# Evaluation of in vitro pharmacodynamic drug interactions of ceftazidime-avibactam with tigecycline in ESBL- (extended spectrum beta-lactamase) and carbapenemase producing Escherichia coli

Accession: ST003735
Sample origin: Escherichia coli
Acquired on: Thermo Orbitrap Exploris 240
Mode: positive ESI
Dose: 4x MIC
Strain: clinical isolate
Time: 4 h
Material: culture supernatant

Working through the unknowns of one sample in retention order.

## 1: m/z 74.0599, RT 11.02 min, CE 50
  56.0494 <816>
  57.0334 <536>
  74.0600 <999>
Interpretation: Ion C3H8NO+, likely [M+H]+ of C3H7NO; structure open. Confidence 0.89.
Candidates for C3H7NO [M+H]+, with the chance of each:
  39% Aminoacetone, CC(=O)CN
  9% Propanamide, CCC(N)=O
  3% 2-aminoprop-2-en-1-ol, C=C(N)CO
  49% not listed

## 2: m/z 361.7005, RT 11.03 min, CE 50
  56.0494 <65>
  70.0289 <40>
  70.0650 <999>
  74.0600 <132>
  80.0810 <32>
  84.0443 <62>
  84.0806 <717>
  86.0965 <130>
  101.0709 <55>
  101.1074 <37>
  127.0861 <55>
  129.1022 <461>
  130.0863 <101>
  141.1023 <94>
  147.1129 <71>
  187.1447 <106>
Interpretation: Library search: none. Formula: undetermined. Low-mass fragments fit 129.1022 C6H13N2O+, 84.0806 C5H10N+, 70.0650 C4H8N+.

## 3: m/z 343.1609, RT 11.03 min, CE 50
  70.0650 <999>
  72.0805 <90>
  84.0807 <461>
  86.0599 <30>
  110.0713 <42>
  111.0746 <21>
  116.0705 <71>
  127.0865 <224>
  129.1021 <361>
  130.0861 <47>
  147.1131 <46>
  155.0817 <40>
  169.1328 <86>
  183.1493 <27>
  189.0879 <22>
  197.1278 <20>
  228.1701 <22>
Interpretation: Ion C14H23N4O6+, likely [M+H]+ of C14H22N4O6; structure open. Confidence 0.89. The spectrum may be mixed.
Candidates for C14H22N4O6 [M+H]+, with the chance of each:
  10% NCC(=O)N1CCCC1C(=O)NCC(=O)N1CC(O)CC1C(=O)O
  7% NCC(=O)N1CCCC1C(=O)N1CC(O)CC1C(=O)NCC(=O)O (in silico)
  83% not listed

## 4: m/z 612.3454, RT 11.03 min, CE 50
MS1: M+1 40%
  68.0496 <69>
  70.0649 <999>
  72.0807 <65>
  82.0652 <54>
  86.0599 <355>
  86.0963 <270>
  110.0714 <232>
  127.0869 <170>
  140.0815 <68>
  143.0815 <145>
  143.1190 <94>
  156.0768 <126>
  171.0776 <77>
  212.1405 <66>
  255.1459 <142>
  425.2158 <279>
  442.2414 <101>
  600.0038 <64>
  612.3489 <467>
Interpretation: Assigned ions: 110.0714 C5H8N3+, 86.0963 C5H12N+, 86.0599 C4H8NO+, 70.0649 C4H8N+. Ion C26H46N9O8+, likely [M+H]+ of C26H45N9O8; structure open. Confidence 0.75.

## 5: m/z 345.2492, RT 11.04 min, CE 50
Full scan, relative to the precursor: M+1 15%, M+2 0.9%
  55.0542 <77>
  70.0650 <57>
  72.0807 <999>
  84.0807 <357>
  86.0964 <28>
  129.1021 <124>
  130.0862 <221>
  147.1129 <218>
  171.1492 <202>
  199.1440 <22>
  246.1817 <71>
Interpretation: Tentatively valylvalyllysine, CC(C)C(N)C(=O)NC(C(=O)NC(CCCCN)C(=O)O)C(C)C or a related isomer (C16H32N4O4, [M+H]+). Confidence 0.67.
Candidates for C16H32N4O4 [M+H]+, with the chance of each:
  67% valylvalyllysine, CC(C)C(N)C(=O)NC(C(=O)NC(CCCCN)C(=O)O)C(C)C
  33% not listed

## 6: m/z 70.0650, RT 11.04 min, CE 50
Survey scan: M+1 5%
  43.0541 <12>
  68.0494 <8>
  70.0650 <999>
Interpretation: Composition C4H8N+; not identified further. May be an in-source fragment. Confidence 0.99.

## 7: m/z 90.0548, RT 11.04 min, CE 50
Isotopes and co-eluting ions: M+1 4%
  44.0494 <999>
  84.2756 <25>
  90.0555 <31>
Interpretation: Ion C3H8NO2+, likely [M+H]+ of C3H7NO2; structure open. A better scan would help confirm this. Confidence 0.78.
Candidates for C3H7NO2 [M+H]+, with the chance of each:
  30% Alanine, CC(N)C(=O)O
  70% not listed

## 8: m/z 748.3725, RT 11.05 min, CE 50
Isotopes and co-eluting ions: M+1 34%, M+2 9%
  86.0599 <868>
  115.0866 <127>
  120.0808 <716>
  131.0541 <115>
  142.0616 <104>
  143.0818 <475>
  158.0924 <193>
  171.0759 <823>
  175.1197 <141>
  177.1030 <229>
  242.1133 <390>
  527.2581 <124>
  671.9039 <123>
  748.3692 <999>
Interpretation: Best ion formula, uncertain: C32H50N11O10+. Confidence 0.65.

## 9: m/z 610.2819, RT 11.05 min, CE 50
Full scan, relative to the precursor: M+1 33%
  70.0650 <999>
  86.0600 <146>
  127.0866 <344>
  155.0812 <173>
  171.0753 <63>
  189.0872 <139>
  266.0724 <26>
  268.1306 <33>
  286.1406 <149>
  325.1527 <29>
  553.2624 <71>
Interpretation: Main product ions: 127.0866 C6H11N2O+, 70.0650 C4H8N+. Tentatively NCC(=O)N1CCCC1C(=O)N1CC(O)CC1C(=O)NCC(=O)N1CCCC1C(=O)N1CC(O)CC1C(=O)NCC(=O)O or a related isomer (C26H39N7O10, [M+H]+). Likely class: Carboxylic acids and derivatives. Confidence 0.56.
Candidates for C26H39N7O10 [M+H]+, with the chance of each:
  56% NCC(=O)N1CCCC1C(=O)N1CC(O)CC1C(=O)NCC(=O)N1CCCC1C(=O)N1CC(O)CC1C(=O)NCC(=O)O
  44% not listed

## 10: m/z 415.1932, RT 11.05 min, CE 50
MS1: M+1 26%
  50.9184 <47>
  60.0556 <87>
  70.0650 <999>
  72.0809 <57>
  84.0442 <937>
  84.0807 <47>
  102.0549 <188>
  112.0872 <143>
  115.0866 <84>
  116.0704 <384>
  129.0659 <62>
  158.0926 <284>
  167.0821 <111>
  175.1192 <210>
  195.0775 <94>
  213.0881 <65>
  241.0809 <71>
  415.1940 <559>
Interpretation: Peaks explained: 116.0704 C5H10NO2+, 84.0442 C4H6NO+, 70.0650 C4H8N+. Tentatively NC(N)=NCCCC(NC(=O)C(CCC(=O)O)NC(=O)C1CCC(=O)N1)C(=O)O or a related isomer (C16H26N6O7, [M+H]+). Confidence 0.63.
Candidates, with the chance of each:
  63% NC(N)=NCCCC(NC(=O)C(CCC(=O)O)NC(=O)C1CCC(=O)N1)C(=O)O as [M+H]+
  10% glutamylglutamylarginine, NC(N)=NCCCC(NC(=O)C(CCC(=O)O)NC(=O)C(N)CCC(=O)O)C(=O)O as [M+H-H2O]+
  27% not listed

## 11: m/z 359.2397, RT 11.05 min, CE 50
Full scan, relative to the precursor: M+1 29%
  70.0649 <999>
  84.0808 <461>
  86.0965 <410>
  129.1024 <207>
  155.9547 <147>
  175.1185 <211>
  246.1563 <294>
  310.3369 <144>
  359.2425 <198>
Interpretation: Tentatively alanylisoleucylarginine, CCC(C)C(NC(=O)C(C)N)C(=O)NC(CCCN=C(N)N)C(=O)O or a related isomer (C15H30N6O4, [M+H]+). Confidence 0.51.
Candidates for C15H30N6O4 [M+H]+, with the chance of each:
  7% alanylleucylarginine, CC(C)CC(NC(=O)C(C)N)C(=O)NC(CCCN=C(N)N)C(=O)O
  4% alanylisoleucylarginine, CCC(C)C(NC(=O)C(C)N)C(=O)NC(CCCN=C(N)N)C(=O)O
  89% not listed

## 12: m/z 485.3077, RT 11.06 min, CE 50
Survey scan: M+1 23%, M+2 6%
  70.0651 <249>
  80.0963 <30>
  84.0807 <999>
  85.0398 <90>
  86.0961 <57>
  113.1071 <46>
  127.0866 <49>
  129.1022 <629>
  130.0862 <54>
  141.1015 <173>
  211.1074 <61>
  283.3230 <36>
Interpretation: Ion C22H41N6O6+, likely [M+H]+ of C22H40N6O6; structure open. A better scan would help confirm this. Confidence 0.79.

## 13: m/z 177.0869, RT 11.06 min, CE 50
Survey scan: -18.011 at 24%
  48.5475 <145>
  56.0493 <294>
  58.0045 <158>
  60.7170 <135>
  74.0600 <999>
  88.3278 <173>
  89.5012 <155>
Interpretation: Fragment formulas: 74.0600 C3H8NO+, 56.0493 C3H6N+. Ion C6H13N2O4+, likely [M+H]+ of C6H12N2O4; structure open. Confidence 0.95.
Candidates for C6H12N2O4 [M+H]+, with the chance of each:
  11% Glycyl-dl-threonine, CC(O)C(NC(=O)CN)C(=O)O
  6% Ethylenediaminediacetic acid, O=C(O)CNCCNCC(=O)O
  83% not listed

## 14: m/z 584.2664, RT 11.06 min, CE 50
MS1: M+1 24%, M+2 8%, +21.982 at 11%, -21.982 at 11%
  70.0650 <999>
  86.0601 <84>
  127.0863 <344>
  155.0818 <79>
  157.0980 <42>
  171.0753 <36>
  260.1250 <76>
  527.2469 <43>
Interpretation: Ion C24H38N7O10+, likely [M+H]+ of C24H37N7O10; structure open. Likely class: Polypeptides. Confidence 0.86.
Candidates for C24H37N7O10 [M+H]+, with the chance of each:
  13% CC(NC(=O)CNC(=O)C1CC(O)CN1C(=O)CNC(=O)C1CC(O)CN1C(=O)C1CCCN1C(=O)CN)C(=O)O (in silico)
  87% not listed

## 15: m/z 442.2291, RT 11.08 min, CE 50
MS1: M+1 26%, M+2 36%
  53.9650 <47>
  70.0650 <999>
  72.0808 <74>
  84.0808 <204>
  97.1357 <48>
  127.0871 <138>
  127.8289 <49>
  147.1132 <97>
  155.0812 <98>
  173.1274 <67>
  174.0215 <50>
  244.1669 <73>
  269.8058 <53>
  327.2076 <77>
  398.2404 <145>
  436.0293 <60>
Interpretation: Fragment formulas: 398.2404 C18H32N5O5+, 155.0812 C7H11N2O2+, 147.1132 C6H15N2O2+, 127.0871 C6H11N2O+, 84.0808 C5H10N+, 70.0650 C4H8N+. Best ion formula, uncertain: C19H32N5O7+. Confidence 0.56.

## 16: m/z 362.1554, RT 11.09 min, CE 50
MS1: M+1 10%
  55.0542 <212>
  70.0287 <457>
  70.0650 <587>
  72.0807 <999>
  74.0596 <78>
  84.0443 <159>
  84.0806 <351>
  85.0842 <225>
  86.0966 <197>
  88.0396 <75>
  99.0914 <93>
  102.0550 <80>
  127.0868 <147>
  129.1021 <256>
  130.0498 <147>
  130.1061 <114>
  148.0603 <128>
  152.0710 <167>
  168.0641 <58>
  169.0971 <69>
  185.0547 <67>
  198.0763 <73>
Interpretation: Tentatively Val-Asp-Glu, CC(C)C(N)C(=O)NC(CC(=O)O)C(=O)NC(CCC(=O)O)C(=O)O or a related isomer (C14H23N3O8, [M+H]+). Confidence 0.51.
Candidates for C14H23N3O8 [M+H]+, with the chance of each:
  29% Val-Asp-Glu, CC(C)C(N)C(=O)NC(CC(=O)O)C(=O)NC(CCC(=O)O)C(=O)O
  71% not listed

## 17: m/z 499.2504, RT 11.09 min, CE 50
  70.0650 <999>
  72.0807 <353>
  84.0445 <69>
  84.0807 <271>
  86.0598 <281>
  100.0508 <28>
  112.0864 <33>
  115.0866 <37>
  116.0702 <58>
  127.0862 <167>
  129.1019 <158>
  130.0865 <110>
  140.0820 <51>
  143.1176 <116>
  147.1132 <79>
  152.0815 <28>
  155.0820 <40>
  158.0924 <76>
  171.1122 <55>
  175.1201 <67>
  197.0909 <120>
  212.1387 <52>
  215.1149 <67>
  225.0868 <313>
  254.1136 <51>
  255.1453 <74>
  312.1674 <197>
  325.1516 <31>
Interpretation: Ion C21H35N6O8+, likely [M+H]+ of C21H34N6O8; structure open. A better scan would help confirm this. Confidence 0.78. The spectrum may be mixed.

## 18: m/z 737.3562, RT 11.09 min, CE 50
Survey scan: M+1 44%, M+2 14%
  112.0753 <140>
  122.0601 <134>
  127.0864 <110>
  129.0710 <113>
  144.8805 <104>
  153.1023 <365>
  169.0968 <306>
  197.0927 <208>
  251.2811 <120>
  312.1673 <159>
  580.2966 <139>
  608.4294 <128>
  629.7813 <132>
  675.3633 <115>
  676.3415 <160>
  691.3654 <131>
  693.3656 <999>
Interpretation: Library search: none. Formula: undetermined. Mass differences fit CO2 to 693.3656. Low-mass fragments fit 169.0968 C8H13N2O2+, 153.1023 C8H13N2O+, 112.0753 C6H10NO+.

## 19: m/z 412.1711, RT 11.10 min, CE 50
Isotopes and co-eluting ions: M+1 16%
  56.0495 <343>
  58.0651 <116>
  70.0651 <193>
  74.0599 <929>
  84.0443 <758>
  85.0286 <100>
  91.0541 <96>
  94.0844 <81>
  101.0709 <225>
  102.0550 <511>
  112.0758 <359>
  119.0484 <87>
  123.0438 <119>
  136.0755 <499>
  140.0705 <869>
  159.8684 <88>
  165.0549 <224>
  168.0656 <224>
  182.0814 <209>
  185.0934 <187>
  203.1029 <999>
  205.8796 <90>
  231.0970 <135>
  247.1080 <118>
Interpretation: Assigned ions: 203.1029 C8H15N2O4+, 140.0705 C7H10NO2+, 84.0443 C4H6NO+, 74.0599 C3H8NO+. Tentatively Thr-Glu-Tyr, CC(O)C(N)C(=O)NC(CCC(=O)O)C(=O)NC(Cc1ccc(O)cc1)C(=O)O or a related isomer (C18H25N3O8, [M+H]+). Confidence 0.52.
Candidates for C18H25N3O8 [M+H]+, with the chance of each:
  40% Thr-Glu-Tyr, CC(O)C(N)C(=O)NC(CCC(=O)O)C(=O)NC(Cc1ccc(O)cc1)C(=O)O
  4% Glu-Thr-Tyr, CC(O)C(NC(=O)C(N)CCC(=O)O)C(=O)NC(Cc1ccc(O)cc1)C(=O)O
  56% not listed
